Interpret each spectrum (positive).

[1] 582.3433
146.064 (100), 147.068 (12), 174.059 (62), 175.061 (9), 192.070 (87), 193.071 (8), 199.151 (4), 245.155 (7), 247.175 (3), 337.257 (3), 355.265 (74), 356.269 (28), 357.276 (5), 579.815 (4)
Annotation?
Composition C34H48NO7+; not identified further. This scan alone may not settle the call. Eluted at 6.3 min.

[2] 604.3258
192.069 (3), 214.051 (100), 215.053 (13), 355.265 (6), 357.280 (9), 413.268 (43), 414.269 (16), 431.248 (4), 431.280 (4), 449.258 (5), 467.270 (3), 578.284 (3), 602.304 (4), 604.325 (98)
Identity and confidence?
Best ion formula, uncertain: C34H47NNaO7+. Eluted at 6.3 min.
Candidates for C34H47NO7 [M+Na]+, with the chance of each: CC(CCC(=O)O)C1CCC2C3C(O)CC4CC(OC(=O)CC5C(=O)Nc6ccccc65)CCC4(C)C3CC(O)C12C (in silico) 0.23 | other 0.77

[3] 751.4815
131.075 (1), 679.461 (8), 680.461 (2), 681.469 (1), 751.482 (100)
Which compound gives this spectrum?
Best ion formula, uncertain: C36H72NaO14+. This ion alone may not settle the call. Eluted at 6.3 min.

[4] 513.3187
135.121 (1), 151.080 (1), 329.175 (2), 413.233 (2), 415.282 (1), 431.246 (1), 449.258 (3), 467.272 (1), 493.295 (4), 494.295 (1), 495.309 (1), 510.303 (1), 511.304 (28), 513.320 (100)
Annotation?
Candidate ion formulas, none certain: C30H45N2O3S+ 0.11. Eluted at 6.4 min.

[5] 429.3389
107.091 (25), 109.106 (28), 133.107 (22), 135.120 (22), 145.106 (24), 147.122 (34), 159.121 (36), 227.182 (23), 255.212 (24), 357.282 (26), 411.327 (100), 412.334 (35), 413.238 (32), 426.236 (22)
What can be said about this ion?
Composition C28H45O3+; not identified further. This scan alone may not settle the call. Much of the strong signal is not assigned to this ion. Eluted at 6.4 min.

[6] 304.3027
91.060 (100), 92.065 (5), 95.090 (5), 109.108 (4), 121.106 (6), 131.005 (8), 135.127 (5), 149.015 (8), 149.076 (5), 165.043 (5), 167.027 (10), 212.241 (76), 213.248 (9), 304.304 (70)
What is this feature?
Best ion formula, uncertain: C21H38N+. This scan alone may not settle the call. Much of the strong signal is not assigned to this ion. Eluted at 6.5 min.

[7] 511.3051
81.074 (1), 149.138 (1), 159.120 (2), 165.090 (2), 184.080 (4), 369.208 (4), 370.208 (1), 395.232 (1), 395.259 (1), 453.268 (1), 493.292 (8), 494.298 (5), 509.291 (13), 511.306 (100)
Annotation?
Best ion formula, uncertain: C29H44NaO6+. This scan alone may not settle the call. Eluted at 6.5 min.

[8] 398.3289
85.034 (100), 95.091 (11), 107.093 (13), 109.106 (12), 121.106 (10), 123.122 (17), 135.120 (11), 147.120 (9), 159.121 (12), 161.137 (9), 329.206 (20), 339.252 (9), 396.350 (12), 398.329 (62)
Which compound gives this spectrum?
Best ion formula, uncertain: C23H44NO4+. Much of the strong signal is not assigned to this ion. Eluted at 6.5 min.

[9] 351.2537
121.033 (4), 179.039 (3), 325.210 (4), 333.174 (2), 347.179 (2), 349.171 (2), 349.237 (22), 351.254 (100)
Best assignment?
Composition C19H36NaO4+; not identified further. This ion alone may not settle the call. Eluted at 6.6 min.

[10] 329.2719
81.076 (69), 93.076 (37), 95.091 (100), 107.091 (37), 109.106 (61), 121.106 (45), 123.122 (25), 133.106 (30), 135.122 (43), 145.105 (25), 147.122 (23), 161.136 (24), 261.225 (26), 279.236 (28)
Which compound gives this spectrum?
Composition C19H37O4+; not identified further. Much of the strong signal is not assigned to this ion. Eluted at 6.6 min.

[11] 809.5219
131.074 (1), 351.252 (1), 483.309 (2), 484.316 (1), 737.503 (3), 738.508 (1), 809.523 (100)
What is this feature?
Best ion formula, uncertain: C39H78NaO15+. This ion alone may not settle the call. Eluted at 6.6 min.

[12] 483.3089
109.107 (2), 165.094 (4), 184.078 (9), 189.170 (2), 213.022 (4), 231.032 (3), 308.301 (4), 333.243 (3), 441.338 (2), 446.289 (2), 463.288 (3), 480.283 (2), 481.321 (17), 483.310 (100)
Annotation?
Composition C28H44NaO5+; not identified further. This ion alone may not settle the call. Eluted at 6.7 min.

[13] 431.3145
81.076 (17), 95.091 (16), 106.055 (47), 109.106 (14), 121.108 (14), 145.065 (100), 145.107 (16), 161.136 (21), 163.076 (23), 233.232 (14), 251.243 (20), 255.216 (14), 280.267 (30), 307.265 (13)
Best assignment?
Composition C22H43N2O6+; not identified further. This scan alone may not settle the call. Much of the strong signal is not assigned to this ion. Eluted at 6.7 min.

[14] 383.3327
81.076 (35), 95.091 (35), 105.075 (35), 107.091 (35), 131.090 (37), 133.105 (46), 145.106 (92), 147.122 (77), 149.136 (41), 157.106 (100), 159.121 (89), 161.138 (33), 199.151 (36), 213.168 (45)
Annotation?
Composition C27H43O+; not identified further. Much of the strong signal is not assigned to this ion. Eluted at 6.7 min.

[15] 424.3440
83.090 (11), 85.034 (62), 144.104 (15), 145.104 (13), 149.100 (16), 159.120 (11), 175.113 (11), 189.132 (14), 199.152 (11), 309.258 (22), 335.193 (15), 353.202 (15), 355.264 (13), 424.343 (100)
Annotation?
Best ion formula, uncertain: C25H46NO4+. This scan alone may not settle the call. Much of the strong signal is not assigned to this ion. Eluted at 6.7 min.

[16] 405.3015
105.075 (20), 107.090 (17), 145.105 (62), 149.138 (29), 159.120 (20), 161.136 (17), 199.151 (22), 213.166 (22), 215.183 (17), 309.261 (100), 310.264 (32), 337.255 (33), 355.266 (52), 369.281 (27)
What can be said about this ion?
Composition C25H41O4+; not identified further. This scan alone may not settle the call. Eluted at 6.7 min.

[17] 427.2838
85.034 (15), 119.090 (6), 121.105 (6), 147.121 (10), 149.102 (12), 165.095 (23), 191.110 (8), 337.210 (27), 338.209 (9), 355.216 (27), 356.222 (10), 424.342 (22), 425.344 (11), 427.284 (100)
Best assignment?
Best ion formula, uncertain: C25H40NaO4+. This ion alone may not settle the call. Much of the strong signal is not assigned to this ion. Eluted at 6.8 min.

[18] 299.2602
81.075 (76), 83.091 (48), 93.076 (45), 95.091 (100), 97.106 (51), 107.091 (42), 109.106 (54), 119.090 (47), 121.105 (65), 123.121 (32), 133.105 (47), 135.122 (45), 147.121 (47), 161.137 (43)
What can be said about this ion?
Best ion formula, uncertain: C18H35O3+. This scan alone may not settle the call. Much of the strong signal is not assigned to this ion. Eluted at 6.8 min.

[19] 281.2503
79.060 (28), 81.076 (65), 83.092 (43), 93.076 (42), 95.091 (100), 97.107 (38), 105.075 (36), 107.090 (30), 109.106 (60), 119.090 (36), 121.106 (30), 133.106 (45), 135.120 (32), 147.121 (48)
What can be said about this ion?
Best ion formula, uncertain: C18H33O2+. This scan alone may not settle the call. Much of the strong signal is not assigned to this ion. Eluted at 6.8 min.

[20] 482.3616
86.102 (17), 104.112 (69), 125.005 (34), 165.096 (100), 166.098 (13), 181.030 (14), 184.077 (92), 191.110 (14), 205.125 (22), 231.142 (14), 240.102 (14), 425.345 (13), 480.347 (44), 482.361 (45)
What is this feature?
Best ion formula, uncertain: C24H53NO6P+. This scan alone may not settle the call. Eluted at 6.9 min.

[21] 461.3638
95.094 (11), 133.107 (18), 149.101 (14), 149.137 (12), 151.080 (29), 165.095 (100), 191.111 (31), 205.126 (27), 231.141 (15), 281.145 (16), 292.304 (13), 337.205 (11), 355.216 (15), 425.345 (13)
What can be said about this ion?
Best ion formula, uncertain: C29H49O4+. Much of the strong signal is not assigned to this ion. Eluted at 6.9 min.

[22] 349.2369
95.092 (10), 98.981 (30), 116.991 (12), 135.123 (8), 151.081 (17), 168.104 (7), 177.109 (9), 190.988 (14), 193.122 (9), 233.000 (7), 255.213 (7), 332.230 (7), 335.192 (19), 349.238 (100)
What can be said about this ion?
Best ion formula, uncertain: C21H33O4+. This scan alone may not settle the call. Eluted at 6.9 min.

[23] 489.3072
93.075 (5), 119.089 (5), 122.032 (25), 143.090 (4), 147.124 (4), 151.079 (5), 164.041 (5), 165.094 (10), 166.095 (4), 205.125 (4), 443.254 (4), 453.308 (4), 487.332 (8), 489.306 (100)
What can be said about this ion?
Fragments with one fitting formula: 147.124 C5H15N4O+. Eluted at 6.9 min.

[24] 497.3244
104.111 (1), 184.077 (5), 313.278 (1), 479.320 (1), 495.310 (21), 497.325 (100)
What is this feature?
Best ion formula, uncertain: C29H46NaO5+. This scan alone may not settle the call. Eluted at 6.9 min.

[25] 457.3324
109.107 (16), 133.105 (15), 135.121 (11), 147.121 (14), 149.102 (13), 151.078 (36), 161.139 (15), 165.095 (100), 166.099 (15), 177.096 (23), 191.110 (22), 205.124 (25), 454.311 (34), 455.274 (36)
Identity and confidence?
Best ion formula, uncertain: C29H45O4+. This scan alone may not settle the call. Much of the strong signal is not assigned to this ion. Eluted at 7.0 min.

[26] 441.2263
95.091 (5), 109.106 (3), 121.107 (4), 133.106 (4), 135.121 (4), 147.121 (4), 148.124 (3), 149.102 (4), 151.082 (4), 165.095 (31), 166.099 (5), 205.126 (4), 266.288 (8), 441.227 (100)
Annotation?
Composition C24H34NaO6+; not identified further. This scan alone may not settle the call. Eluted at 7.0 min.

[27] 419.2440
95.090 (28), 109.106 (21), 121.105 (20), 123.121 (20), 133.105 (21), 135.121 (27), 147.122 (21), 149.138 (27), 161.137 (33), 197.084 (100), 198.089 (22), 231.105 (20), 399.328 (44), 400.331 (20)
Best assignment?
Best ion formula, uncertain: C24H35O6+. This scan alone may not settle the call. Much of the strong signal is not assigned to this ion. Eluted at 7.0 min.

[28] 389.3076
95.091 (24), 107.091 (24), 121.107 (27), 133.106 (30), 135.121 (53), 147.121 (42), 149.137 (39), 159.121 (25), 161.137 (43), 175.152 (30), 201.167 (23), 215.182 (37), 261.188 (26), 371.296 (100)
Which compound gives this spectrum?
Best ion formula, uncertain: C25H41O3+. This scan alone may not settle the call. Much of the strong signal is not assigned to this ion. Eluted at 7.0 min.

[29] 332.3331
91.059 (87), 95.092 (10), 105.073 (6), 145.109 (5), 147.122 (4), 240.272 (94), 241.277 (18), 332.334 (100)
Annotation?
Composition C23H42N+; not identified further. This scan alone may not settle the call. Eluted at 7.1 min.

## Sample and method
Species: Mus musculus
Instrument: impact
This injection: material: feces; method: LC-MS C18 positive ESI, maXis Impact; health: Chagas disease (infected); infection phase: post; time: day 3 post-infection; extract: 50% methanol; latitude and longitude as deposited: 32.84 N, 117.26 W; treatment: Trypanosoma cruzi infection (CL+Luc)
